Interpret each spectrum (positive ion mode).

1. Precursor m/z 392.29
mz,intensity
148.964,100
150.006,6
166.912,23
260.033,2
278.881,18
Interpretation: Likely siloxane background ion. A better scan would help confirm this. (p = 0.93). Observed at 2.4 min.

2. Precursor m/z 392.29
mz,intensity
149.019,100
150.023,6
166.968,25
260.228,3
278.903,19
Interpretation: Likely siloxane background ion. A better scan would help confirm this. (p = 0.93). Observed at 2.4 min.

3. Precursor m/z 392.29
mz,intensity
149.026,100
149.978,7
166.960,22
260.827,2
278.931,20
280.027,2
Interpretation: Likely siloxane background ion. A better scan would help confirm this. (p = 0.93). Observed at 2.4 min.

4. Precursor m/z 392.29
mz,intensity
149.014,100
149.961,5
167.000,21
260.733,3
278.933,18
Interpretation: Likely siloxane background ion. A better scan would help confirm this. (p = 0.93). Observed at 2.4 min.

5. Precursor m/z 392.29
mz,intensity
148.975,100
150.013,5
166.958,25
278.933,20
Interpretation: Likely siloxane background ion. A better scan would help confirm this. (p = 0.93). Observed at 2.4 min.

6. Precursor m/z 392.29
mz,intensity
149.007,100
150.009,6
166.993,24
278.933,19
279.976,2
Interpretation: Likely siloxane background ion. A better scan would help confirm this. (p = 0.93). Observed at 2.5 min.

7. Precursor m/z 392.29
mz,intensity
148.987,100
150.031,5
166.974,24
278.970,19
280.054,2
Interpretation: Likely siloxane background ion. A better scan would help confirm this. (p = 0.93). Observed at 2.5 min.

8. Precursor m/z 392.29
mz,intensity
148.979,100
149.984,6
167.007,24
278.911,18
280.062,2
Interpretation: Likely siloxane background ion. A better scan would help confirm this. (p = 0.93). Observed at 2.5 min.

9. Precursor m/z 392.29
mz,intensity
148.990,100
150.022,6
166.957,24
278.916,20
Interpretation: Likely siloxane background ion. A better scan would help confirm this. (p = 0.93). Observed at 2.5 min.

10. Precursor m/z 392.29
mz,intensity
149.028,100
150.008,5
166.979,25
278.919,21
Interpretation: Likely siloxane background ion. A better scan would help confirm this. (p = 0.93). Observed at 2.5 min.

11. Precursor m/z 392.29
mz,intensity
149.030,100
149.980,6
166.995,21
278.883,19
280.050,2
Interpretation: Likely siloxane background ion. A better scan would help confirm this. (p = 0.93). Observed at 2.6 min.

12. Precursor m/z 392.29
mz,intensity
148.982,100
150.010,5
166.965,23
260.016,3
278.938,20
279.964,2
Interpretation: Likely siloxane background ion. A better scan would help confirm this. (p = 0.93). Observed at 2.7 min.

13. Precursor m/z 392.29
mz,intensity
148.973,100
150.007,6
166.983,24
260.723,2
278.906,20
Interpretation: Likely siloxane background ion. A better scan would help confirm this. (p = 0.93). Observed at 2.7 min.

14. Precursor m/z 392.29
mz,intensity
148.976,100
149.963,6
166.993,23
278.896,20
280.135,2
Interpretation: Likely siloxane background ion. A better scan would help confirm this. (p = 0.93). Observed at 3.0 min.

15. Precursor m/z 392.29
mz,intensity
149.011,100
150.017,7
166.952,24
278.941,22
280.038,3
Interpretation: Likely siloxane background ion. A better scan would help confirm this. (p = 0.93). Observed at 3.1 min.

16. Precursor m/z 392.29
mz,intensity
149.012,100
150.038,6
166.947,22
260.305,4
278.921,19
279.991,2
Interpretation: Likely siloxane background ion. A better scan would help confirm this. (p = 0.93). Observed at 3.1 min.

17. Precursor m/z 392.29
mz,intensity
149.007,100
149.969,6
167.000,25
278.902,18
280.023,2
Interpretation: Likely siloxane background ion. A better scan would help confirm this. (p = 0.93). Observed at 3.4 min.

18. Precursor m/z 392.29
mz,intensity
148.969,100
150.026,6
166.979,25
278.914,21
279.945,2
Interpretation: Likely siloxane background ion. A better scan would help confirm this. (p = 0.93). Observed at 3.5 min.

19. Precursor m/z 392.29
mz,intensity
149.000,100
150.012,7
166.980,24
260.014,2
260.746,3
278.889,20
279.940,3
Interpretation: Likely siloxane background ion. A better scan would help confirm this. (p = 0.93). Observed at 3.5 min.

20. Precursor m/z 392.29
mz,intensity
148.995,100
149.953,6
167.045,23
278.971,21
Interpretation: Likely siloxane background ion. A better scan would help confirm this. (p = 0.93). Observed at 3.5 min.

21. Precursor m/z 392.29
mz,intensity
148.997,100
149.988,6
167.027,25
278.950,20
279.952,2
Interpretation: Likely siloxane background ion. A better scan would help confirm this. (p = 0.93). Observed at 3.5 min.

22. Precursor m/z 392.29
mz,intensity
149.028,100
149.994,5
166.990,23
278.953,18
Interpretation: Likely siloxane background ion. A better scan would help confirm this. (p = 0.93). Observed at 3.5 min.

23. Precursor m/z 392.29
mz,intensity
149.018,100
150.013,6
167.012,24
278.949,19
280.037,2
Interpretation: Likely siloxane background ion. A better scan would help confirm this. (p = 0.93). Observed at 3.6 min.

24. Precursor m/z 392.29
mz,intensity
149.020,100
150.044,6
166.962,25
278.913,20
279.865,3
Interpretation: Likely siloxane background ion. A better scan would help confirm this. (p = 0.93). Observed at 3.6 min.

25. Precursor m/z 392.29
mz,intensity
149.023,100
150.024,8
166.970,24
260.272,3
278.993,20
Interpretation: Likely siloxane background ion. A better scan would help confirm this. (p = 0.93). Observed at 3.6 min.

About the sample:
Species: Thalassiosira pseudonana
Mass spectrometer: Thermo Scientific LTQ FT Ultra
Extract: 90:10 water:acetonitrile
Method: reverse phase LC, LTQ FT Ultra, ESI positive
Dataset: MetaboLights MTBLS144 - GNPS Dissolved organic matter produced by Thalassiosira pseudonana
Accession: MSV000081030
